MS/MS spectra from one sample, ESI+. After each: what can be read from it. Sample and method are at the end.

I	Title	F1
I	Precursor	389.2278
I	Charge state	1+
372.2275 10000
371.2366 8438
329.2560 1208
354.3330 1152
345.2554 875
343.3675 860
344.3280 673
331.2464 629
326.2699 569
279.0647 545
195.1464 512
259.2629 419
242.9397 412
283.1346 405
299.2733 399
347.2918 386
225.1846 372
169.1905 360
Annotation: Ion formula probably C18H33N2O7+. This ion alone may not settle the call. RT 1.7 min.

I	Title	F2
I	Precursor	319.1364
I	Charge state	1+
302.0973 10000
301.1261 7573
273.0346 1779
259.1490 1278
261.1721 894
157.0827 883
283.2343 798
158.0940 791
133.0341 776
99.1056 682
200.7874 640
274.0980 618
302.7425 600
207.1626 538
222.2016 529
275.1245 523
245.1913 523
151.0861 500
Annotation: Ion formula probably C12H24NaO8+. RT 2.3 min.

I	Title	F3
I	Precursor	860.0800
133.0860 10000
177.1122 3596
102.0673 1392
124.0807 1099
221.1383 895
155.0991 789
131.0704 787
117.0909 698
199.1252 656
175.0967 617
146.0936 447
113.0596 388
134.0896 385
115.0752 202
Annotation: By mass alone: 133.0860 C6H13O3+, 131.0704 C6H11O3+, 117.0909 C6H13O2+. Commonly read as 133.0860 (polyethylene glycol unit), though other structures fit. No confident formula. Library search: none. RT 5.6 min.

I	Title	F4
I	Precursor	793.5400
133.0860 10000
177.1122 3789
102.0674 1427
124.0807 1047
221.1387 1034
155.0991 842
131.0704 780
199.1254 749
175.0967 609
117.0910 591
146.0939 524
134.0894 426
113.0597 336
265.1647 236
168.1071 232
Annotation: Ion formula probably C40H77N2O13+. This ion alone may not settle the call. Estimated probability 0.89. RT 5.7 min.
Peaks: 221.1387 C10H21O5+; 177.1122 C8H17O4+; 175.0967 C8H15O4+; 133.0860 C6H13O3+; 131.0704 C6H11O3+; 117.0910 C6H13O2+

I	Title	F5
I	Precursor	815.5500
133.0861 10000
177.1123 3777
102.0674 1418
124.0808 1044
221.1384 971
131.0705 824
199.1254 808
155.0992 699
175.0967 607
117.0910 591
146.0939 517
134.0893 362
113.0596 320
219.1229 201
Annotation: By mass alone: 133.0861 C6H13O3+, 131.0705 C6H11O3+, 117.0910 C6H13O2+. Commonly read as 133.0861 (polyethylene glycol unit), though other structures fit. No confident formula. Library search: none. RT 5.7 min.

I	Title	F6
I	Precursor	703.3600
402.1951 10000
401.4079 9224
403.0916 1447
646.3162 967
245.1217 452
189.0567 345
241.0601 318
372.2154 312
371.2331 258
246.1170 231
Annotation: Ion formula probably C35H59O10P2+. The selected precursor is its M+2 isotope peak. Estimated probability 0.50. RT 8.6 min.

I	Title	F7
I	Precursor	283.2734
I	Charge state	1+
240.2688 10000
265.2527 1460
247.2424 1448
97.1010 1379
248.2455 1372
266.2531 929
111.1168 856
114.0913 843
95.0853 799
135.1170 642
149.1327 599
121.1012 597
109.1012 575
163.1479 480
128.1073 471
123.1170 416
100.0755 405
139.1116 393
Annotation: Neutral losses: HNCO to 240.2688. By mass alone: 114.0913 C6H12NO+, 111.1168 C8H15+, 109.1012 C8H13+, 97.1010 C7H13+, 95.0853 C7H11+. Formula candidates: C17H35N2O+ (score 0.11, explains 73%). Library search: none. RT 9.9 min.

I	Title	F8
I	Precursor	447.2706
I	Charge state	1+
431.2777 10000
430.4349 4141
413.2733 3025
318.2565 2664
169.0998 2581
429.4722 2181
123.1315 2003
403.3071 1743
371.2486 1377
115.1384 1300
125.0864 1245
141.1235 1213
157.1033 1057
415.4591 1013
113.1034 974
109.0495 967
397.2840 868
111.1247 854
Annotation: Ion formula probably C24H40NaO6+. Much of the strong signal is not assigned to this ion. RT 12.5 min.

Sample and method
Mass spectrometer: LTQ Velos ETD
Study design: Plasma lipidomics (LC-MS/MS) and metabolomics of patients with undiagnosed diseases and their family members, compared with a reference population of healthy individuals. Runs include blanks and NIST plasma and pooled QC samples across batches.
Method: LC-MS/MS lipidomics, positive mode
Run type: pooled QC
Project: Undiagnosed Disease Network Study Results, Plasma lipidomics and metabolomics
